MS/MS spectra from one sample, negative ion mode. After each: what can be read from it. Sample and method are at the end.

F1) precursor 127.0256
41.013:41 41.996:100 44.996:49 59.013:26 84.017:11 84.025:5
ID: Precursor loses HNCO to 84.017. Low-mass fragments fit 59.013 C2H3O2-. No confident formula. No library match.

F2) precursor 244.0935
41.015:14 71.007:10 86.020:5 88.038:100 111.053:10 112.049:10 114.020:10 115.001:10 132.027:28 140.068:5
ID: Precursor loses C8H13NO5 to 41.015. Low-mass fragments fit 88.038 C3H6NO2-. Formula candidates: C9H14N3O5- (score 0.20, explains 51%). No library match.

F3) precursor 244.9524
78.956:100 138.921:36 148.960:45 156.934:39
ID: Likely inorganic or metal-containing ion. Confidence 0.80.

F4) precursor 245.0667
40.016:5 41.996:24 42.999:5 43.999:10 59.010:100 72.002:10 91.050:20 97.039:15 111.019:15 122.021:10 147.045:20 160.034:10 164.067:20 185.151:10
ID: Ion formula probably C10H13O7-. Some main peaks are unassigned, so the spectrum may be mixed.

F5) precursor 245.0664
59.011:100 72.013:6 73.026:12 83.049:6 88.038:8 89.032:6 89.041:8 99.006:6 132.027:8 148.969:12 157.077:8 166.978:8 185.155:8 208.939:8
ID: Ion formula probably C10H13O7-. Some main peaks are unassigned, so the spectrum may be mixed.

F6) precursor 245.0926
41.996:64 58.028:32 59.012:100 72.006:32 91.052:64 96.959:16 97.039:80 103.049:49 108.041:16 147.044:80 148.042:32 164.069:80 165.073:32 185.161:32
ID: Formula candidates: C13H13N2O3- (score 0.61, explains 49%). Top candidate: [M-H]- of C13H14N2O3. Under C13H13N2O3-: fragments: 164.069 C9H10NO2-, 147.044 C9H7O2-, 103.049 C3H7N2O2-, 97.039 C4H5N2O-, 59.012 C2H3O2-, 58.028 C2H4NO-. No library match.

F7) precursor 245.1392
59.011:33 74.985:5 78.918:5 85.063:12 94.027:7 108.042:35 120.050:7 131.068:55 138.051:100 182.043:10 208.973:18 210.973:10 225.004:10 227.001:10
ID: Likely formula C12H22O5 ([M-H]-, ion C12H21O5-). Confidence 0.78.

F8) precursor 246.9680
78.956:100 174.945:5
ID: Likely inorganic or metal-containing ion. Confidence 0.80.
